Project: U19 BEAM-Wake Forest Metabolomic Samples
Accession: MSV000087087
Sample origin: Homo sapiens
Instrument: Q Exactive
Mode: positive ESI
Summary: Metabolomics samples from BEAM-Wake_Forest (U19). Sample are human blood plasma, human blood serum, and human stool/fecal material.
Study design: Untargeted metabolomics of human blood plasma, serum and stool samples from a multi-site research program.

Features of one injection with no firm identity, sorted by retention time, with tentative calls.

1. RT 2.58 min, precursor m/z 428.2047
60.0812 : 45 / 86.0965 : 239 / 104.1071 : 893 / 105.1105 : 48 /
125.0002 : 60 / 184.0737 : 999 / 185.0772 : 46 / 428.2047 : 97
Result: Probably LPC 9:1;O2, C17H34NO9P, as [M+H]+. Estimated probability 0.78.
Annotated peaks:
  60.0812: C3H10N+
  86.0965: C5H12N+
  104.1071: C5H14NO+
  125.0002: C2H6O4P+
  184.0737: C5H15NO4P+
  428.2047: C17H35NO9P+ precursor

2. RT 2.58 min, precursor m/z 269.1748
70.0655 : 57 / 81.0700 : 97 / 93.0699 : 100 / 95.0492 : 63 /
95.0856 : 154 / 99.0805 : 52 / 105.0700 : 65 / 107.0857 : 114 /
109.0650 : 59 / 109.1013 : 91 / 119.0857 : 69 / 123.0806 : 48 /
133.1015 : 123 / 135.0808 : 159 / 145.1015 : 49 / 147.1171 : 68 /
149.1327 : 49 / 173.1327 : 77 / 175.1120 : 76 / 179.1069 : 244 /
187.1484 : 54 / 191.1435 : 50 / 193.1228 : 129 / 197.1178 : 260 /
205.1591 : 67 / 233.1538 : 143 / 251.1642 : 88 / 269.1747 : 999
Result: Losses from the precursor: H2O to 251.1642, 2 H2O to 233.1538, CH2O2 + H2O to 205.1591. By mass alone: 149.1327 C11H17+, 147.1171 C11H15+, 135.0808 C9H11O+, 133.1015 C10H13+, 123.0806 C8H11O+, 119.0857 C9H11+, 109.1013 C8H13+, 109.0650 C7H9O+, 107.0857 C8H11+, 105.0700 C8H9+, 99.0805 C6H11O+, 95.0856 C7H11+, 95.0492 C6H7O+, 93.0699 C7H9+, 81.0700 C6H9+, 70.0655 C4H8N+. Often a marker: 70.0655 (proline immonium); isomers are possible. Formula: undetermined. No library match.

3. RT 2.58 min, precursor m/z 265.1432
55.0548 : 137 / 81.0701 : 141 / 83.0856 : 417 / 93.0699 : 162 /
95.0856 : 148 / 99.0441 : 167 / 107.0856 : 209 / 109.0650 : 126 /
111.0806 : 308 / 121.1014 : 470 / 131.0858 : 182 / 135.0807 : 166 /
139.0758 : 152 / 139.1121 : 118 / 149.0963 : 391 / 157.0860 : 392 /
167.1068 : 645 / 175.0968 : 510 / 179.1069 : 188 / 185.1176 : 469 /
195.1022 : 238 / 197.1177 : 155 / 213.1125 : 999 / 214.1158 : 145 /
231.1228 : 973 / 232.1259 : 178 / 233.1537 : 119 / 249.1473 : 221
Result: C15H21O4+; most likely C15H20O4 as [M+H]+. No structure assigned. A better scan would help confirm this. Estimated probability 0.71.
Annotated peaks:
  55.0548: C4H7+
  81.0701: C6H9+
  83.0856: C6H11+
  93.0699: C7H9+
  95.0856: C7H11+
  99.0441: C5H7O2+
  107.0856: C8H11+
  109.0650: C7H9O+
  111.0806: C7H11O+
  121.1014: C9H13+
  131.0858: C10H11+
  135.0807: C9H11O+
  139.0758: C8H11O2+
  139.1121: C9H15O+
  149.0963: C10H13O+
  157.0860: C8H13O3+
  167.1068: C10H15O2+ (loss of C5H6O2)
  175.0968: C8H15O4+ (loss of C7H6)
  179.1069: C11H15O2+ (loss of C4H6O2)
  185.1176: C10H17O3+ (loss of C5H4O)
  195.1022: C11H15O3+ (loss of C4H6O)
  197.1177: C11H17O3+ (loss of C4H4O)
  213.1125: C11H17O4+ (loss of C4H4)

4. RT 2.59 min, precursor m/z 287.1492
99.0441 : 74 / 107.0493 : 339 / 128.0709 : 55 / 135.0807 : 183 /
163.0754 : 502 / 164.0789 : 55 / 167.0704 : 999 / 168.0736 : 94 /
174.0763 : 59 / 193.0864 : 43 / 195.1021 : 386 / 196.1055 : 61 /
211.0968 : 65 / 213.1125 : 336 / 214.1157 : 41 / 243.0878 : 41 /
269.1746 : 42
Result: C14H23O6+; most likely C14H22O6 as [M+H]+. No structure assigned. Estimated probability 0.85.
Annotated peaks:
  99.0441: C5H7O2+
  107.0493: C7H7O+
  135.0807: C9H11O+
  167.0704: C9H11O3+
  193.0864: C11H13O3+ (loss of C3H10O3)
  195.1021: C11H15O3+ (loss of C3H8O3)
  211.0968: C11H15O4+ (loss of C3H8O2)
  213.1125: C11H17O4+ (loss of C3H6O2)
Candidates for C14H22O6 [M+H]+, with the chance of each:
  14% COc1cc(CCCO)cc(OC)c1OC(CO)CO
  86% not listed

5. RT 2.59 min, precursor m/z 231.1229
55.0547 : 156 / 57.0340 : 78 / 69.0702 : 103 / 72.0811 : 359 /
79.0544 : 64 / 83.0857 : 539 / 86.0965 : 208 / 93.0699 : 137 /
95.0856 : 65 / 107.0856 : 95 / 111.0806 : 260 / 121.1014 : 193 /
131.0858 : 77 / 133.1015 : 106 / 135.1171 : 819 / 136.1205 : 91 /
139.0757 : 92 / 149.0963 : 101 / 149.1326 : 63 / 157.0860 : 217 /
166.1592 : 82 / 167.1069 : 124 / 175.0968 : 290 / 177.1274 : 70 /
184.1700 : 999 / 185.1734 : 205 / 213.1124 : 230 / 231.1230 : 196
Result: Losses from the precursor: H2O to 213.1124, CH2O2 + H2O to 167.1069, C6H10O5 to 69.0702. By mass alone: 157.0860 C8H13O3+, 139.0757 C8H11O2+, 121.1014 C9H13+, 111.0806 C7H11O+, 107.0856 C8H11+, 95.0856 C7H11+, 93.0699 C7H9+, 86.0965 C5H12N+, 83.0857 C6H11+, 79.0544 C6H7+, 72.0811 C4H10N+, 69.0702 C5H9+, 57.0340 C3H5O+, 55.0547 C4H7+. Often a marker: 86.0965 (leucine or isoleucine immonium); isomers are possible. Formula: undetermined. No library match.

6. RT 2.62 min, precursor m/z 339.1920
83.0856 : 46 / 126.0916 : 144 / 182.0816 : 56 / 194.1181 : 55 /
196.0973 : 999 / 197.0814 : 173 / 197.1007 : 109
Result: C17H27N2O5+; most likely C17H26N2O5 as [M+H]+. No structure assigned. A better scan would help confirm this. Estimated probability 0.74.
Annotated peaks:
  83.0856: C6H11+
  126.0916: C7H12NO+
  182.0816: C9H12NO3+
  194.1181: C11H16NO2+
  196.0973: C10H14NO3+
  197.0814: C10H13O4+

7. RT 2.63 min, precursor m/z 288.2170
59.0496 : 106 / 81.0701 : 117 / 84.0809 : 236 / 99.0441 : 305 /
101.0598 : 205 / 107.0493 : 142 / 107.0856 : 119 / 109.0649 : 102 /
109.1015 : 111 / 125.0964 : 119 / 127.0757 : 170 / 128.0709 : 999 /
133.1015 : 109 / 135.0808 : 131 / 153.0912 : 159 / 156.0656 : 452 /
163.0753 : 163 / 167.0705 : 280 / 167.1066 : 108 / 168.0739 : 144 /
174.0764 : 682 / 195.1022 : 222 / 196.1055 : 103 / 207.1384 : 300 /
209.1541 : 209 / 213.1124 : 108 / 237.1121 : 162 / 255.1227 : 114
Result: Best ion formula, uncertain: C15H30NO4+. A better scan would help confirm this. Estimated probability 0.75.
Annotated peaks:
  59.0496: C3H7O+
  81.0701: C6H9+
  99.0441: C5H7O2+
  101.0598: C5H9O2+
  107.0493: C7H7O+
  107.0856: C8H11+
  109.0649: C7H9O+
  109.1015: C8H13+
  125.0964: C8H13O+
  127.0757: C7H11O2+
  133.1015: C10H13+
  135.0808: C9H11O+
  153.0912: C9H13O2+
  156.0656: C7H10NO3+
  174.0764: C7H12NO4+
  207.1384: C13H19O2+ (loss of C2H11NO2)
  209.1541: C13H21O2+ (loss of C2H9NO2)

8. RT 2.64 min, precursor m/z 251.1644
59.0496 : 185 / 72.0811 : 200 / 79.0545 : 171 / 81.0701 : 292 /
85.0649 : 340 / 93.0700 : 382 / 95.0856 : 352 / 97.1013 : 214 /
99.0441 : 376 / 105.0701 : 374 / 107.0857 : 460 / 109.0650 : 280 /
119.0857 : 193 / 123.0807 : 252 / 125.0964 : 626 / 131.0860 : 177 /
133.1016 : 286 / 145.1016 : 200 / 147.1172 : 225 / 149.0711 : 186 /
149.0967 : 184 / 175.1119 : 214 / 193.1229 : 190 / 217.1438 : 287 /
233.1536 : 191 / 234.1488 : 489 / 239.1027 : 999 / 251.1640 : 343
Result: C15H23O3+; most likely C15H22O3 as [M+H]+. No structure assigned. Estimated probability 0.92.
Annotated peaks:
  59.0496: C3H7O+
  79.0545: C6H7+
  81.0701: C6H9+
  85.0649: C5H9O+
  93.0700: C7H9+
  95.0856: C7H11+
  97.1013: C7H13+
  99.0441: C5H7O2+
  105.0701: C8H9+
  107.0857: C8H11+
  109.0650: C7H9O+
  119.0857: C9H11+
  123.0807: C8H11O+
  125.0964: C8H13O+
  131.0860: C10H11+
  133.1016: C10H13+
  145.1016: C11H13+
  147.1172: C11H15+
  149.0967: C10H13O+
  175.1119: C12H15O+ (loss of C3H8O2)
  193.1229: C12H17O2+ (loss of C3H6O)
  233.1536: C15H21O2+ (loss of H2O)
  251.1640: C15H23O3+ precursor

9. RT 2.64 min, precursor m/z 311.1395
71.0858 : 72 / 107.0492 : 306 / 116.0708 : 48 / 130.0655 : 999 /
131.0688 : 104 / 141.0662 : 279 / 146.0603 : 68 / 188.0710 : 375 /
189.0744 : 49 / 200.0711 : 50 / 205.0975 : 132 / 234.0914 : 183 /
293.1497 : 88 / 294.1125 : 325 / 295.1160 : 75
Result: Tentatively O=C(O)C(Cc1c[nH]c2ccccc12)NCc1ccc(O)cc1 or a related isomer (C18H18N2O3, [M+H]+). Estimated probability 0.52.
Annotated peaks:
  71.0858: C5H11+
  107.0492: C7H7O+
  116.0708: C5H10NO2+
  130.0655: C9H8N+
  141.0662: C6H9N2O2+
  146.0603: C9H8NO+
  188.0710: C11H10NO2+
  200.0711: C12H10NO2+
  205.0975: C11H13N2O2+
  234.0914: C16H12NO+ (loss of C2H7NO2)
  294.1125: C18H16NO3+ (loss of NH3)
Candidates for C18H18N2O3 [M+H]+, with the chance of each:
  31% O=C(O)C(Cc1c[nH]c2ccccc12)NCc1ccc(O)cc1
  69% not listed

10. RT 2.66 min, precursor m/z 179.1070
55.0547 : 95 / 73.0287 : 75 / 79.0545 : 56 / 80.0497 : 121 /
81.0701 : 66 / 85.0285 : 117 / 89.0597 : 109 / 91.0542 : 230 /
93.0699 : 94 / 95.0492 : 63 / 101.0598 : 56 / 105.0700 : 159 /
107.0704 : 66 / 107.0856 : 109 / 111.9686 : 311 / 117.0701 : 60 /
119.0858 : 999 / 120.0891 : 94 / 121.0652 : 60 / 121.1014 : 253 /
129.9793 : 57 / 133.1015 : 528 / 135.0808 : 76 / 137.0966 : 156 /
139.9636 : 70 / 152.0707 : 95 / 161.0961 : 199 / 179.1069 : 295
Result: C11H15O2+; most likely C11H14O2 as [M+H]+. No structure assigned. Estimated probability 0.81.
Annotated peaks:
  55.0547: C4H7+
  73.0287: C3H5O2+
  79.0545: C6H7+
  81.0701: C6H9+ (loss of C5H6O2)
  85.0285: C4H5O2+ (loss of C7H10)
  91.0542: C7H7+ (loss of C4H8O2)
  93.0699: C7H9+ (loss of C4H6O2)
  95.0492: C6H7O+ (loss of C5H8O)
  101.0598: C5H9O2+ (loss of C6H6)
  105.0700: C8H9+ (loss of C3H6O2)
  107.0856: C8H11+ (loss of C3H4O2)
  117.0701: C9H9+ (loss of C2H6O2)
  119.0858: C9H11+ (loss of C2H4O2)
  121.0652: C8H9O+ (loss of C3H6O)
  121.1014: C9H13+ (loss of C2H2O2)
  133.1015: C10H13+ (loss of CH2O2)
  135.0808: C9H11O+ (loss of C2H4O)
  137.0966: C9H13O+ (loss of C2H2O)
  161.0961: C11H13O+ (loss of H2O)
  179.1069: C11H15O2+ precursor

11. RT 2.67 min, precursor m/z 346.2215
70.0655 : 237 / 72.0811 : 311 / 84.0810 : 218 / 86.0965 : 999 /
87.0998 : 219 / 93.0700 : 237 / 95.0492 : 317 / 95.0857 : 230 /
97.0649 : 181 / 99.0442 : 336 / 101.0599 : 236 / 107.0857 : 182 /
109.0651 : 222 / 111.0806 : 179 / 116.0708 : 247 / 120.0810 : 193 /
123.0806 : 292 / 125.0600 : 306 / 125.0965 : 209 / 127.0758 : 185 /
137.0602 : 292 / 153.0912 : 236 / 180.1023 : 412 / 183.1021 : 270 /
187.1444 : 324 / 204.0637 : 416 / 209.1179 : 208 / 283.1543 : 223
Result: Best ion formula, uncertain: C17H32NO6+. Estimated probability 0.67.
Annotated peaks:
  70.0655: C4H8N+
  72.0811: C4H10N+
  84.0810: C5H10N+
  86.0965: C5H12N+
  93.0700: C7H9+
  95.0492: C6H7O+
  95.0857: C7H11+
  97.0649: C6H9O+
  99.0442: C5H7O2+
  101.0599: C5H9O2+
  107.0857: C8H11+
  109.0651: C7H9O+
  111.0806: C7H11O+
  116.0708: C5H10NO2+
  120.0810: C8H10N+
  123.0806: C8H11O+
  125.0600: C7H9O2+
  125.0965: C8H13O+
  127.0758: C7H11O2+
  137.0602: C8H9O2+
  153.0912: C9H13O2+
  180.1023: C10H14NO2+
  183.1021: C10H15O3+
  283.1543: C15H23O5+ (loss of C2H9NO)

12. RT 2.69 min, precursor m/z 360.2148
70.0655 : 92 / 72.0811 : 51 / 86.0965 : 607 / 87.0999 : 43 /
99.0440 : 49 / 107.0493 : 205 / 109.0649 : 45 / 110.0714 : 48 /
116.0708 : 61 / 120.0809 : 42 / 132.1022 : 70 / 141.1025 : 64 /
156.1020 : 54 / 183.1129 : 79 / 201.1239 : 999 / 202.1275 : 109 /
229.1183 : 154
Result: Tentatively Asp-Leu-Ile, CCC(C)C(NC(=O)C(CC(C)C)NC(=O)C(N)CC(=O)O)C(=O)O or a related isomer (C16H29N3O6, [M+H]+). Estimated probability 0.51.
Annotated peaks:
  70.0655: C4H8N+
  72.0811: C4H10N+
  86.0965: C5H12N+
  99.0440: C5H7O2+
  107.0493: C7H7O+
  109.0649: C7H9O+
  110.0714: C5H8N3+
  116.0708: C5H10NO2+
  120.0809: C8H10N+
  132.1022: C6H14NO2+
  141.1025: C7H13N2O+
  156.1020: C8H14NO2+
  183.1129: C9H15N2O2+
  201.1239: C9H17N2O3+
  229.1183: C10H17N2O4+
Candidates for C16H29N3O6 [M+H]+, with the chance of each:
  11% Asp-Ile-Ile, CCC(C)C(NC(=O)C(NC(=O)C(N)CC(=O)O)C(C)CC)C(=O)O
  8% Asp-Leu-Ile, CCC(C)C(NC(=O)C(CC(C)C)NC(=O)C(N)CC(=O)O)C(=O)O
  7% Asp-Leu-Leu, CC(C)CC(NC(=O)C(CC(C)C)NC(=O)C(N)CC(=O)O)C(=O)O
  7% Asp-Ile-Leu, CCC(C)C(NC(=O)C(N)CC(=O)O)C(=O)NC(CC(C)C)C(=O)O
  67% not listed

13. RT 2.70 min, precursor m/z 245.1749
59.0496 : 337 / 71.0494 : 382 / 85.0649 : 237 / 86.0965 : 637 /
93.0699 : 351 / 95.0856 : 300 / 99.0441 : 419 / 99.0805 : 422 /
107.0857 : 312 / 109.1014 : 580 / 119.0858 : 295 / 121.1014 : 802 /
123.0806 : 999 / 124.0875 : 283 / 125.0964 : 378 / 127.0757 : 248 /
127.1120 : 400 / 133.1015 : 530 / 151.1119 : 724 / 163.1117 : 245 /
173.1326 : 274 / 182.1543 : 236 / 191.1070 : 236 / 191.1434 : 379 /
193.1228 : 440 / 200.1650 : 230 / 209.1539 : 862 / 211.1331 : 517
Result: Losses from the precursor: 2 H2O to 209.1539, 3 H2O to 191.1434. By mass alone: 127.1120 C8H15O+, 127.0757 C7H11O2+, 125.0964 C8H13O+, 124.0875 C6H10N3+, 109.1014 C8H13+, 99.0805 C6H11O+, 99.0441 C5H7O2+, 95.0856 C7H11+, 86.0965 C5H12N+, 85.0649 C5H9O+, 71.0494 C4H7O+, 59.0496 C3H7O+. Often a marker: 86.0965 (leucine or isoleucine immonium); isomers are possible. Formula: undetermined. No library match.

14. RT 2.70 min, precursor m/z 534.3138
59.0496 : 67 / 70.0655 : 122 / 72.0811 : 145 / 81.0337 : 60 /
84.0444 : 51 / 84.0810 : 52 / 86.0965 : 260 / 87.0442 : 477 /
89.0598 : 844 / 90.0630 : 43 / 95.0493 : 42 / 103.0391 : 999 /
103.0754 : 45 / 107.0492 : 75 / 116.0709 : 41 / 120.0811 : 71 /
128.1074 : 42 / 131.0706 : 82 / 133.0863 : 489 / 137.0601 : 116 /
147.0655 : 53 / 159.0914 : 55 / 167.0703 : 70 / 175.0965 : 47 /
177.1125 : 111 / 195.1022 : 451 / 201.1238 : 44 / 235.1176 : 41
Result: Best ion formula, uncertain: C22H48NO13+. Estimated probability 0.54.
Annotated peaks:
  59.0496: C3H7O+
  81.0337: C5H5O+
  87.0442: C4H7O2+
  89.0598: C4H9O2+
  95.0493: C6H7O+
  103.0391: C4H7O3+
  103.0754: C5H11O2+
  107.0492: C7H7O+
  131.0706: C6H11O3+
  133.0863: C6H13O3+
  137.0601: C8H9O2+
  147.0655: C6H11O4+
  167.0703: C9H11O3+
  175.0965: C8H15O4+
  177.1125: C8H17O4+
  195.1022: C11H15O3+
  235.1176: C10H19O6+

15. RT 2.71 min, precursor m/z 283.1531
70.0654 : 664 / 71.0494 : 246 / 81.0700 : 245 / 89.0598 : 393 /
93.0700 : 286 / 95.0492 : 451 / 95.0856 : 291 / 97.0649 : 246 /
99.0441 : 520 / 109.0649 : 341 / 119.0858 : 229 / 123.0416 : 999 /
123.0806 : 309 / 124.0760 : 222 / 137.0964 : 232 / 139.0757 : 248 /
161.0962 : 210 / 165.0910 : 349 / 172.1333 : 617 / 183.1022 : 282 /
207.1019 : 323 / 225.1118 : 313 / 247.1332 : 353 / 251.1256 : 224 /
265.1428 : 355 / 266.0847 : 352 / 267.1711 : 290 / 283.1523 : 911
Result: Losses from the precursor: H2O to 265.1428, 2 H2O to 247.1332, C6H10O4 to 137.0964. By mass alone: 172.1333 C9H18NO2+, 139.0757 C8H11O2+, 137.0964 C9H13O+, 124.0760 C7H10NO+, 123.0806 C8H11O+, 119.0858 C9H11+, 109.0649 C7H9O+, 99.0441 C5H7O2+, 97.0649 C6H9O+, 95.0856 C7H11+, 95.0492 C6H7O+, 93.0700 C7H9+, 89.0598 C4H9O2+, 81.0700 C6H9+, 71.0494 C4H7O+, 70.0654 C4H8N+. Often a marker: 89.0598 (polyethylene glycol unit), 70.0654 (proline immonium); isomers are possible. Formula: undetermined. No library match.

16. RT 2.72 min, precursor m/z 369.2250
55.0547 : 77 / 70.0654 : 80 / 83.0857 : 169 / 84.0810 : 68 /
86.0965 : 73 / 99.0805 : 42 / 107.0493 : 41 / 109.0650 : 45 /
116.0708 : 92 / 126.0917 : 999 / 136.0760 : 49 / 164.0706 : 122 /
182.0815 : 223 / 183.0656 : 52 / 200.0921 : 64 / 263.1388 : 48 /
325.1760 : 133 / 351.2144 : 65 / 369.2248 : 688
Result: By mass alone: 126.0917 C7H12NO+, 116.0708 C5H10NO2+, 86.0965 C5H12N+, 84.0810 C5H10N+, 83.0857 C6H11+, 70.0654 C4H8N+, 55.0547 C4H7+. Formula: undetermined. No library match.

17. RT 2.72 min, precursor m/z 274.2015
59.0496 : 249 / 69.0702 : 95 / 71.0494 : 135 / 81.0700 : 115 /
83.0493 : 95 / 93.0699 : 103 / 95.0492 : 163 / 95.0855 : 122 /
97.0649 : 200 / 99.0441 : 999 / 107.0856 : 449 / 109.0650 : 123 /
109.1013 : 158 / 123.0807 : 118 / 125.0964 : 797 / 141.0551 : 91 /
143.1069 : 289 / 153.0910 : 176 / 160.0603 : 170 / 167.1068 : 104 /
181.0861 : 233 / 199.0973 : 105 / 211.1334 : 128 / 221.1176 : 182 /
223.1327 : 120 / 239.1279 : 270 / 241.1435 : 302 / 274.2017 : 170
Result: C14H28NO4+; most likely C14H24O4 as [M+NH4]+. No structure assigned. Estimated probability 0.80.
Annotated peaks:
  59.0496: C3H7O+
  69.0702: C5H9+
  71.0494: C4H7O+
  81.0700: C6H9+
  83.0493: C5H7O+
  93.0699: C7H9+
  95.0492: C6H7O+
  95.0855: C7H11+
  97.0649: C6H9O+
  99.0441: C5H7O2+
  107.0856: C8H11+
  109.0650: C7H9O+
  109.1013: C8H13+
  123.0807: C8H11O+
  125.0964: C8H13O+
  141.0551: C7H9O3+
  143.1069: C8H15O2+
  160.0603: C6H10NO4+
  211.1334: C12H19O3+ (loss of C2H9NO)
  274.2017: C14H28NO4+ precursor

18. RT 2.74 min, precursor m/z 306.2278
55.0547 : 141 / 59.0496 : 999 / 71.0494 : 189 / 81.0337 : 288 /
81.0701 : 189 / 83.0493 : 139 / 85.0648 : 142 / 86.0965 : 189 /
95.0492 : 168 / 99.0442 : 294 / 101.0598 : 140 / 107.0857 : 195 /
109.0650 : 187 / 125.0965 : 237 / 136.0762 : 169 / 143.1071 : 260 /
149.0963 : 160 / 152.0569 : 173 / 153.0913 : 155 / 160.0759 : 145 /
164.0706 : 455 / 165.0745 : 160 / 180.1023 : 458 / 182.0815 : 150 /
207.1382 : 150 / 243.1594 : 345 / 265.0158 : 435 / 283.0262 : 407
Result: The ion is C15H32NO5+. A better scan would help confirm this. Estimated probability 0.92.
Annotated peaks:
  55.0547: C4H7+
  59.0496: C3H7O+
  71.0494: C4H7O+
  81.0337: C5H5O+
  81.0701: C6H9+
  83.0493: C5H7O+
  85.0648: C5H9O+
  95.0492: C6H7O+
  99.0442: C5H7O2+
  101.0598: C5H9O2+
  107.0857: C8H11+
  109.0650: C7H9O+
  125.0965: C8H13O+
  143.1071: C8H15O2+
  149.0963: C10H13O+
  153.0913: C9H13O2+
  207.1382: C13H19O2+ (loss of C2H13NO3)
  243.1594: C13H23O4+ (loss of C2H9NO)

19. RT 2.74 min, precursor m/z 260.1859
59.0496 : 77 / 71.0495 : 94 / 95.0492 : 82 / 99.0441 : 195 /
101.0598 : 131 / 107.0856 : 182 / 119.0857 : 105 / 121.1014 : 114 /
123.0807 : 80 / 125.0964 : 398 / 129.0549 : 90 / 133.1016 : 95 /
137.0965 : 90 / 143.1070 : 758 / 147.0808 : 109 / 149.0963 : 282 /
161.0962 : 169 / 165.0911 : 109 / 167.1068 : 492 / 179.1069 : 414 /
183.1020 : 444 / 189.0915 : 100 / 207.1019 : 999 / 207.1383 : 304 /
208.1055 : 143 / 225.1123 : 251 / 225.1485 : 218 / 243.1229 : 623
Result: C13H26NO4+; most likely C13H22O4 as [M+NH4]+. No structure assigned. Estimated probability 0.91.
Annotated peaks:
  59.0496: C3H7O+
  71.0495: C4H7O+
  95.0492: C6H7O+
  99.0441: C5H7O2+
  101.0598: C5H9O2+
  107.0856: C8H11+
  119.0857: C9H11+
  121.1014: C9H13+
  123.0807: C8H11O+
  125.0964: C8H13O+
  129.0549: C6H9O3+
  133.1016: C10H13+
  137.0965: C9H13O+
  143.1070: C8H15O2+
  147.0808: C10H11O+
  149.0963: C10H13O+
  161.0962: C11H13O+ (loss of C2H13NO3)
  165.0911: C10H13O2+ (loss of C3H13NO2)
  167.1068: C10H15O2+ (loss of C3H11NO2)
  179.1069: C11H15O2+ (loss of C2H11NO2)
  183.1020: C10H15O3+ (loss of C3H11NO)
  207.1383: C13H19O2+ (loss of 2 H2O + NH3)
  225.1485: C13H21O3+ (loss of H2O + NH3)
